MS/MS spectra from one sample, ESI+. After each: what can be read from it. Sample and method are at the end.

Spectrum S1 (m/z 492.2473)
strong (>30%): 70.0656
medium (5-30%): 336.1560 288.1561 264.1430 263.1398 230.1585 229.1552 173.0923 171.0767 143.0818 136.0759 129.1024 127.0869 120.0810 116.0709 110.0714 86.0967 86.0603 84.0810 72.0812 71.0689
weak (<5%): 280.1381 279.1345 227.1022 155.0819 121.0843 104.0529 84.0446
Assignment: Small ions: 173.0923 C7H13N2O3+, 171.0767 C7H11N2O3+, 143.0818 C6H11N2O2+, 136.0759 C8H10NO+, 129.1024 C6H13N2O+, 127.0869 C6H11N2O+, 120.0810 C8H10N+, 116.0709 C5H10NO2+, 110.0714 C5H8N3+, 86.0967 C5H12N+, 86.0603 C4H8NO+, 84.0810 C5H10N+, 72.0812 C4H10N+, 70.0656 C4H8N+. No formula scored well. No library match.

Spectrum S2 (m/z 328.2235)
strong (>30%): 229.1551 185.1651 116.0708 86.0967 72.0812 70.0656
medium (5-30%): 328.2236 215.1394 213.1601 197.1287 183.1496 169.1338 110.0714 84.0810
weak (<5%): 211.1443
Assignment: Tentatively Diprotin B, CC(C)CC(NC(=O)C1CCCN1C(=O)C(N)C(C)C)C(=O)O or a related isomer (C16H29N3O4, [M+H]+). Likely class: Carboxylic acids and derivatives.
Ranked candidates for C16H29N3O4 [M+H]+: 30% Diprotin B, CC(C)CC(NC(=O)C1CCCN1C(=O)C(N)C(C)C)C(=O)O; 11% CCC(C)C(NC(=O)C1CCCN1C(=O)C(N)C(C)C)C(=O)O; 59% other
Assigned peaks: m/z 328.2236 precursor; m/z 229.1551 C11H21N2O3+ loss of C5H9NO; m/z 215.1394 C10H19N2O3+; m/z 213.1601 C11H21N2O2+; m/z 197.1287 C10H17N2O2+; m/z 185.1651 C10H21N2O+; m/z 183.1496 C10H19N2O+; m/z 169.1338 C9H17N2O+; m/z 116.0708 C5H10NO2+; m/z 110.0714 C5H8N3+; m/z 86.0967 C5H12N+; m/z 84.0810 C5H10N+; m/z 72.0812 C4H10N+; m/z 70.0656 C4H8N+

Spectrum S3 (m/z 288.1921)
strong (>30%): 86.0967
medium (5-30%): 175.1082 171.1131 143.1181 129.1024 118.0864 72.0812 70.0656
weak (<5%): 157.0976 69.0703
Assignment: Tentatively Ile-Gly-Val, CCC(C)C(N)C(=O)NCC(=O)NC(C(=O)O)C(C)C or a related isomer (C13H25N3O4, [M+H]+). Likely class: Polypeptides.
Ranked candidates for C13H25N3O4 [M+H]+: 57% Ile-Gly-Val, CCC(C)C(N)C(=O)NCC(=O)NC(C(=O)O)C(C)C; 6% Leu-Gly-Val, CC(C)CC(N)C(=O)NCC(=O)NC(C(=O)O)C(C)C; 37% other
Assigned peaks: m/z 175.1082 C7H15N2O3+; m/z 171.1131 C8H15N2O2+; m/z 143.1181 C7H15N2O+; m/z 129.1024 C6H13N2O+; m/z 118.0864 C5H12NO2+; m/z 86.0967 C5H12N+; m/z 72.0812 C4H10N+; m/z 70.0656 C4H8N+; m/z 69.0703 C5H9+

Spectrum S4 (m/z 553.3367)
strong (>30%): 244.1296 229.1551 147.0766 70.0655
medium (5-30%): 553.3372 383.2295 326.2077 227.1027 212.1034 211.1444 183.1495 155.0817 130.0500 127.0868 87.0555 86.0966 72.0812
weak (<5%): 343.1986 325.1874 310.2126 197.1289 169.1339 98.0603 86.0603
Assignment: Tentatively CC(C)CC(N)C(=O)N1CCCC1C(=O)NC(C(=O)N1CCCC1C(=O)NC(CCC(N)=O)C(=O)O)C(C)C or a related isomer (C26H44N6O7, [M+H]+).
Ranked candidates for C26H44N6O7 [M+H]+: 52% CC(C)CC(N)C(=O)N1CCCC1C(=O)NC(C(=O)N1CCCC1C(=O)NC(CCC(N)=O)C(=O)O)C(C)C; 48% other
Assigned peaks: m/z 553.3372 precursor; m/z 383.2295 C18H31N4O5+; m/z 343.1986 C15H27N4O5+; m/z 326.2077 C16H28N3O4+; m/z 325.1874 C15H25N4O4+; m/z 244.1296 C10H18N3O4+; m/z 229.1551 C11H21N2O3+; m/z 227.1027 C10H15N2O4+; m/z 212.1034 C9H14N3O3+; m/z 211.1444 C11H19N2O2+; m/z 183.1495 C10H19N2O+; m/z 155.0817 C7H11N2O2+; m/z 147.0766 C5H11N2O3+; m/z 130.0500 C5H8NO3+; m/z 127.0868 C6H11N2O+; m/z 87.0555 C3H7N2O+; m/z 86.0966 C5H12N+; m/z 72.0812 C4H10N+; m/z 70.0655 C4H8N+

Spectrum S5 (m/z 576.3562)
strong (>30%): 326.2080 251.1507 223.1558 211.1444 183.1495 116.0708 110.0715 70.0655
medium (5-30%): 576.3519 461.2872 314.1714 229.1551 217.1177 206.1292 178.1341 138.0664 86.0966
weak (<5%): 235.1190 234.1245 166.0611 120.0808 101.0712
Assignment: Small ions: 138.0664 C6H8N3O+, 116.0708 C5H10NO2+, 110.0715 C5H8N3+, 86.0966 C5H12N+, 70.0655 C4H8N+. No formula scored well. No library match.

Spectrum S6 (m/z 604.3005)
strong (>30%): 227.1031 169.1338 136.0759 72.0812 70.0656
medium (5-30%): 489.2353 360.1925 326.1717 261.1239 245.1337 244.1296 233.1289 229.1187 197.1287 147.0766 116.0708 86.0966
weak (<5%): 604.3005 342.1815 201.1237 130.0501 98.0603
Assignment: Small ions: 169.1338 C9H17N2O+, 147.0766 C5H11N2O3+, 136.0759 C8H10NO+, 116.0708 C5H10NO2+, 86.0966 C5H12N+, 72.0812 C4H10N+, 70.0656 C4H8N+. No formula scored well. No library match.

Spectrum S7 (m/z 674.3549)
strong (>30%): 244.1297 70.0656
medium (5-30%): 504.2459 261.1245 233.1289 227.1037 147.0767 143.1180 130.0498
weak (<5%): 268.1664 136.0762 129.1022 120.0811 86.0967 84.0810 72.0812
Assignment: Tentatively CC(N)C(=O)NC(C(=O)N1CCCC1C(=O)NC(Cc1ccc(O)cc1)C(=O)N1CCCC1C(=O)NC(CCC(N)=O)C(=O)O)C(C)C or a related isomer (C32H47N7O9, [M+H]+).
Ranked candidates for C32H47N7O9 [M+H]+: 56% CC(N)C(=O)NC(C(=O)N1CCCC1C(=O)NC(Cc1ccc(O)cc1)C(=O)N1CCCC1C(=O)NC(CCC(N)=O)C(=O)O)C(C)C; 44% other
Assigned peaks: m/z 504.2459 C24H34N5O7+; m/z 261.1245 C14H17N2O3+; m/z 244.1297 C10H18N3O4+; m/z 233.1289 C13H17N2O2+; m/z 147.0767 C5H11N2O3+; m/z 143.1180 C7H15N2O+; m/z 130.0498 C5H8NO3+; m/z 120.0811 C8H10N+; m/z 86.0967 C5H12N+; m/z 84.0810 C5H10N+; m/z 70.0656 C4H8N+

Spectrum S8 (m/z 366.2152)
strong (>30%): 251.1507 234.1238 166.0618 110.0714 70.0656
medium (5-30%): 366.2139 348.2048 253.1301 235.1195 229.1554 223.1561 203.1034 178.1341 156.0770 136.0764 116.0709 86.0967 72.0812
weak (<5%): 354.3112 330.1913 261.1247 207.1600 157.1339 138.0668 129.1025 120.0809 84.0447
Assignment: Tentatively CC(C)CC(N)C(=O)NC(Cc1cnc[nH]1)C(=O)N1CCCC1C(=O)O or a related isomer (C17H27N5O4, [M+H]+).
Ranked candidates for C17H27N5O4 [M+H]+: 39% CC(C)CC(N)C(=O)NC(Cc1cnc[nH]1)C(=O)N1CCCC1C(=O)O; 17% CCC(C)C(N)C(=O)NC(Cc1cnc[nH]1)C(=O)N1CCCC1C(=O)O; 44% other
Assigned peaks: m/z 366.2139 precursor; m/z 348.2048 C17H26N5O3+ loss of H2O; m/z 261.1247 C14H17N2O3+; m/z 253.1301 C11H17N4O3+; m/z 251.1507 C12H19N4O2+; m/z 235.1195 C11H15N4O2+; m/z 234.1238 C12H16N3O2+; m/z 229.1554 C11H21N2O3+; m/z 223.1561 C11H19N4O+; m/z 203.1034 C8H15N2O4+; m/z 178.1341 C10H16N3+; m/z 166.0618 C7H8N3O2+; m/z 156.0770 C6H10N3O2+; m/z 138.0668 C6H8N3O+; m/z 136.0764 C8H10NO+; m/z 129.1025 C6H13N2O+; m/z 116.0709 C5H10NO2+; m/z 110.0714 C5H8N3+; m/z 86.0967 C5H12N+; m/z 72.0812 C4H10N+; m/z 70.0656 C4H8N+

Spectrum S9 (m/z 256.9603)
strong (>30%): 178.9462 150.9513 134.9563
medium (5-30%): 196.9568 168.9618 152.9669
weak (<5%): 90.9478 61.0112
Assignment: Likely inorganic or metal-containing ion.

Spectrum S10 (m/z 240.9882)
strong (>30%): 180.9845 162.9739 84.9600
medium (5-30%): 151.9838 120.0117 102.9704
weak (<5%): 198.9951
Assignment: Likely inorganic or metal-containing ion.

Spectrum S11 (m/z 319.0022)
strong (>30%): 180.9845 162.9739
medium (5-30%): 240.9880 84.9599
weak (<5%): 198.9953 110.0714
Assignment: Likely inorganic or metal-containing ion.

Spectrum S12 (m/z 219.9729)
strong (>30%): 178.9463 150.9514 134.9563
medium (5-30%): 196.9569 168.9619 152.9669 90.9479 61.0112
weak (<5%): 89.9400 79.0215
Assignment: Likely inorganic or metal-containing ion.

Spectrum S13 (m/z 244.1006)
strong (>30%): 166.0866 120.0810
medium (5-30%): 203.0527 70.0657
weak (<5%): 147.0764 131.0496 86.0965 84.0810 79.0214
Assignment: Candidate ion formulas, none certain: C11H18NO3S+ (score 0.71, explains 69%). If right, neutral C11H17NO3S, [M+H]+. Assuming C11H18NO3S+: peaks explained: 166.0866 C9H12NO2+, 120.0810 C8H10N+, 86.0965 C5H12N+, 84.0810 C5H10N+, 70.0657 C4H8N+. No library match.

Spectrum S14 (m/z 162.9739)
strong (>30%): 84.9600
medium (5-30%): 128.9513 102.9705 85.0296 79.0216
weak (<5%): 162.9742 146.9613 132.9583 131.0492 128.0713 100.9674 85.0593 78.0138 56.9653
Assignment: Likely inorganic or metal-containing ion.

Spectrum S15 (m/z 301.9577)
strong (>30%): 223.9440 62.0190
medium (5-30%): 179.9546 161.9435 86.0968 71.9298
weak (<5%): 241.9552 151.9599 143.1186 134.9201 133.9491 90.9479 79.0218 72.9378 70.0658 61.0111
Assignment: Likely inorganic or metal-containing ion.

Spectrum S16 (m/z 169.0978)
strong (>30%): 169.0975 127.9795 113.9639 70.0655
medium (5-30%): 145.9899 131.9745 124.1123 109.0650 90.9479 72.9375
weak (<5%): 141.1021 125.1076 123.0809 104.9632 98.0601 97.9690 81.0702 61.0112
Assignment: The ion is C8H13N2O2+. Much of the strong signal is not assigned to this ion.

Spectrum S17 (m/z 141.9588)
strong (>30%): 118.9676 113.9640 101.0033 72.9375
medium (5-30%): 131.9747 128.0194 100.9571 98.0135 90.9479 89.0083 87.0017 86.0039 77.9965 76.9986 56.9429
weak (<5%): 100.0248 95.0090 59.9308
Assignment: Likely iron adduct ion: FeC3H4NO2+.

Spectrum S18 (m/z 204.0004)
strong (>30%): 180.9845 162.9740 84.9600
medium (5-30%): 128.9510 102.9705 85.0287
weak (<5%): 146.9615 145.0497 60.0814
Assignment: Likely inorganic or metal-containing ion.

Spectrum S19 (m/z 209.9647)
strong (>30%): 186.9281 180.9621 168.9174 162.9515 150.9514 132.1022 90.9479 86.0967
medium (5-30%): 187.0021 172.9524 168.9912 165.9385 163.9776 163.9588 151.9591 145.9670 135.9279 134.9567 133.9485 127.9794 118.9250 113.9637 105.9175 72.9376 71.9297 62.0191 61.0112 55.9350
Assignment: Likely inorganic or metal-containing ion.

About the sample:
Species: Clostridium sp
Instrument: Q Exactive
Study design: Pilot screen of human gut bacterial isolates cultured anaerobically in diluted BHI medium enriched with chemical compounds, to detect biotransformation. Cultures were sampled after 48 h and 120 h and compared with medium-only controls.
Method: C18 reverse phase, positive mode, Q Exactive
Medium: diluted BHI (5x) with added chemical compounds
Time: 48 h
Extract: methanol-water (1:1)
Setting: anaerobic culture
Dataset: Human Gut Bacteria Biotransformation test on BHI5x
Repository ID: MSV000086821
